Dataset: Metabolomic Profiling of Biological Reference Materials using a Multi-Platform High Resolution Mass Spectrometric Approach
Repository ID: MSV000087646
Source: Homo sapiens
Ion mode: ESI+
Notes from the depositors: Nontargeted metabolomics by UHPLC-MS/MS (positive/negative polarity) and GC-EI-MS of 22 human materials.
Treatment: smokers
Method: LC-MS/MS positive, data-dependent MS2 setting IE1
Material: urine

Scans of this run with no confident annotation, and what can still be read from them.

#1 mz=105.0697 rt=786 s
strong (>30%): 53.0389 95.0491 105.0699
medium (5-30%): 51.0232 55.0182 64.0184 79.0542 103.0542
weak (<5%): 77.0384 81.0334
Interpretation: The ion is C8H9+.

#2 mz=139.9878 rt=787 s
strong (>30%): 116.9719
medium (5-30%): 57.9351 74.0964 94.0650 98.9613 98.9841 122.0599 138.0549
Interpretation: Likely inorganic or metal-containing ion. Confidence 0.80.

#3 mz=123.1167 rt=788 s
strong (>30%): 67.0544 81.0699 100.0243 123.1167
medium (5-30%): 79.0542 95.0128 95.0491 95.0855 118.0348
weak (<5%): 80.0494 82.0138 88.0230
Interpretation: Tentative composition C9H15+. Confidence 0.83.
Peak assignments: 67.0544 C5H7+ (C4H8 lost); 79.0542 C6H7+ (C3H8 lost); 81.0699 C6H9+ (C3H6 lost); 95.0855 C7H11+ (C2H4 lost); 123.1167 precursor

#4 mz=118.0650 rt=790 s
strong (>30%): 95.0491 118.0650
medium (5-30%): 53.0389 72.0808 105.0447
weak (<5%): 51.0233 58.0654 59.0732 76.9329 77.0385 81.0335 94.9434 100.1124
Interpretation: The ion is C8H8N+.

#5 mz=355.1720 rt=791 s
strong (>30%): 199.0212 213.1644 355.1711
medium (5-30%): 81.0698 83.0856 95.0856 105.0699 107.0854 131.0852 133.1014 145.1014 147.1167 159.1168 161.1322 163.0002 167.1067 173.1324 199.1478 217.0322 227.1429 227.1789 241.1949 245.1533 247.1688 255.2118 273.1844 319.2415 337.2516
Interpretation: C16H28NaO7+; most likely C16H28O7 as [M+Na]+. No structure assigned. This scan alone may not settle the call. Confidence 0.93.
Chance of each structure for C16H28O7 [M+Na]+: CC1CCC(C(C)C)C(OC2OC(C(=O)O)C(O)C(O)C2O)C1, p=37%; none of these, p=63%
Peak assignments: 81.0698 C6H9+; 83.0856 C6H11+; 95.0856 C7H11+; 105.0699 C8H9+; 107.0854 C8H11+; 131.0852 C10H11+; 133.1014 C10H13+; 145.1014 C11H13+; 147.1167 C11H15+; 159.1168 C12H15+ (C4H13NaO7 lost); 161.1322 C12H17+ (C4H11NaO7 lost); 167.1067 C10H15O2+ (C6H13NaO5 lost); 173.1324 C13H17+ (C3H11NaO7 lost); 199.0212 C6H8NaO6+ (C10H20O lost); 199.1478 C15H19+ (CH9NaO7 lost); 217.0322 C6H10NaO7+ (C10H18 lost); 355.1711 precursor

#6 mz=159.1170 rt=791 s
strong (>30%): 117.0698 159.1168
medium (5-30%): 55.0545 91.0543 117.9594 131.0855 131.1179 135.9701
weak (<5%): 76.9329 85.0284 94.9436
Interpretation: Tentative composition C12H15+. May be an in-source fragment. Confidence 0.68.
Peak assignments: 55.0545 C4H7+ (C8H8 lost); 91.0543 C7H7+ (C5H8 lost); 117.0698 C9H9+ (C3H6 lost); 131.0855 C10H11+ (C2H4 lost); 159.1168 precursor

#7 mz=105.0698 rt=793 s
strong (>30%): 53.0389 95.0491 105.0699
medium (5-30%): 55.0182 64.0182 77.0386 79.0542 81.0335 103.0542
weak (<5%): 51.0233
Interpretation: The ion is C8H9+.

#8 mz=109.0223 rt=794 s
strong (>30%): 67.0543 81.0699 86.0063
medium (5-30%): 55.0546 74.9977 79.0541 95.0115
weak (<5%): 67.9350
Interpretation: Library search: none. No formula scored well.

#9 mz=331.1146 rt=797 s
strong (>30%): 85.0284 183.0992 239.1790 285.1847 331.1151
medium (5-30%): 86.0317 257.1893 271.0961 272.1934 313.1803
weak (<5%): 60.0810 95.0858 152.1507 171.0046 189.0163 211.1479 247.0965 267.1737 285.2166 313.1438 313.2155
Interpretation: Tentative composition C16H20NaO6+. Another ion of the same compound would help confirm this.

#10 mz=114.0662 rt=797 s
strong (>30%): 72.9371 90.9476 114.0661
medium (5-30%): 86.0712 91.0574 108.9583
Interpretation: Tentative composition C4H8N3O+. The call may need more than this one scan. Some main peaks are unassigned, so the spectrum may be mixed.

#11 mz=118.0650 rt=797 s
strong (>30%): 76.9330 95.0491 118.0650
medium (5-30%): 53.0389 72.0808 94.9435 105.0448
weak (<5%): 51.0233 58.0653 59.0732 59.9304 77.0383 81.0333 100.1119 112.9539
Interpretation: The ion is C8H8N+.

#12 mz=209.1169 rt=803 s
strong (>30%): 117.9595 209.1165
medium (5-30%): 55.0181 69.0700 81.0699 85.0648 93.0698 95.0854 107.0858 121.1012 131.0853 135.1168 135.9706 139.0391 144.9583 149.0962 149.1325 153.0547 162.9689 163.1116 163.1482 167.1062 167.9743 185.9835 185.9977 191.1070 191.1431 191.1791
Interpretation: The ion is C12H17O3+. Confidence 1.00.
Peak assignments: 55.0181 C3H3O+ (C9H14O2 lost); 69.0700 C5H9+ (C7H8O3 lost); 81.0699 C6H9+ (C6H8O3 lost); 85.0648 C5H9O+ (C7H8O2 lost); 93.0698 C7H9+ (C5H8O3 lost); 95.0854 C7H11+ (C5H6O3 lost); 107.0858 C8H11+ (C4H6O3 lost); 121.1012 C9H13+ (C3H4O3 lost); 131.0853 C10H11+ (C2H6O3 lost); 135.1168 C10H15+ (C2H2O3 lost); 139.0391 C7H7O3+ (C5H10 lost); 149.0962 C10H13O+ (C2H4O2 lost); 153.0547 C8H9O3+ (C4H8 lost); 163.1116 C11H15O+ (CH2O2 lost); 167.1062 C10H15O2+ (C2H2O lost); 191.1070 C12H15O2+ (H2O lost); 209.1165 precursor

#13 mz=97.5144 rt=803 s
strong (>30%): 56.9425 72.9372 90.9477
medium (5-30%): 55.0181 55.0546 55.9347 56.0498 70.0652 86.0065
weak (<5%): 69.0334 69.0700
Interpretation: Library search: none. No formula scored well.

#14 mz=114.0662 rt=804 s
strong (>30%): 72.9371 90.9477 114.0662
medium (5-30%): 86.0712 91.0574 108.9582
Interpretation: Tentative composition C4H8N3O+. The call may need more than this one scan. Some main peaks are unassigned, so the spectrum may be mixed.

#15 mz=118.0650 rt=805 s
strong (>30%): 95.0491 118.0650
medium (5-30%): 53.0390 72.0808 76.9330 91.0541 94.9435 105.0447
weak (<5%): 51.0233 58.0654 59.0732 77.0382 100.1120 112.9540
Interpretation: The ion is C8H8N+.

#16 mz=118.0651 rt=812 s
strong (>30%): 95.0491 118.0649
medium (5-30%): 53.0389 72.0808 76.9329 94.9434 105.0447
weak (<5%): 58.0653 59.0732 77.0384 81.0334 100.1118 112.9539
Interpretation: The ion is C8H8N+.

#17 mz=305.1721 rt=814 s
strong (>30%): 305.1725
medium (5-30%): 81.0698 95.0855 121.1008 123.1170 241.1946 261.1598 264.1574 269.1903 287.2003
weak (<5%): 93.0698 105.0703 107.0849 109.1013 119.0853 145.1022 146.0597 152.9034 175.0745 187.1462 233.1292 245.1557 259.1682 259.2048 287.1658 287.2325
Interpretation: Tentative composition C16H26NaO4+.

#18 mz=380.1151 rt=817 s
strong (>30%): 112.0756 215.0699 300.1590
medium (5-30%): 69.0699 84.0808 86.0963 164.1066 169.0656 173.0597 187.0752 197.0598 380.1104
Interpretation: C18H22NO6S+; most likely C18H21NO6S as [M+H]+. No structure assigned. Confidence 0.71.
Chance of each structure for C18H21NO6S [M+H]+: O=C(C=CC=CC=Cc1ccc(OS(=O)(=O)O)c(O)c1)N1CCCCC1 (in silico), p=5%; O=C(C=CC=CC=Cc1ccc(O)c(OS(=O)(=O)O)c1)N1CCCCC1 (in silico), p=5%; none of these, p=90%
Peak assignments: 69.0699 C5H9+; 84.0808 C5H10N+; 86.0963 C5H12N+; 112.0756 C6H10NO+; 164.1066 C10H14NO+; 169.0656 C12H9O+; 173.0597 C11H9O2+; 187.0752 C12H11O2+ (C6H11NO4S lost); 197.0598 C13H9O2+ (C5H13NO4S lost); 215.0699 C13H11O3+ (C5H11NO3S lost); 300.1590 C18H22NO3+ (SO3 lost)

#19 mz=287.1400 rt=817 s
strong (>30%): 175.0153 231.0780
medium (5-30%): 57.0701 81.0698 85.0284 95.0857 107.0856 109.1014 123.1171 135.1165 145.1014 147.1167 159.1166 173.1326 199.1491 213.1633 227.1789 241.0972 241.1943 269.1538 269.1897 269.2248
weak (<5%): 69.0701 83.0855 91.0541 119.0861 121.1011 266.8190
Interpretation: C14H24O4P+; most likely C14H23O4P as [M+H]+. No structure assigned. This scan alone may not settle the call. Confidence 0.87.
Chance of each structure for C14H23O4P [M+H]+: (2,4-ditert-butylphenyl) dihydrogen phosphate, CC(C)(C)c1ccc(OP(=O)(O)O)c(C(C)(C)C)c1, p=30%; (3,5-ditert-butylphenyl) dihydrogen phosphate, CC(C)(C)c1cc(OP(=O)(O)O)cc(C(C)(C)C)c1, p=16%; none of these, p=54%
Peak assignments: 57.0701 C4H9+; 69.0701 C5H9+; 81.0698 C6H9+; 83.0855 C6H11+; 91.0541 C7H7+ (C7H17O4P lost); 95.0857 C7H11+ (C7H13O4P lost); 107.0856 C8H11+ (C6H13O4P lost); 109.1014 C8H13+ (C6H11O4P lost); 119.0861 C9H11+ (C5H13O4P lost); 121.1011 C9H13+ (C5H11O4P lost); 123.1171 C9H15+ (C5H9O4P lost); 135.1165 C10H15+ (C4H9O4P lost); 145.1014 C11H13+ (C3H11O4P lost); 147.1167 C11H15+ (C3H9O4P lost); 159.1166 C12H15+ (C2H9O4P lost); 173.1326 C13H17+ (CH7O4P lost); 175.0153 C6H8O4P+ (C8H16 lost); 231.0780 C10H16O4P+ (C4H8 lost)
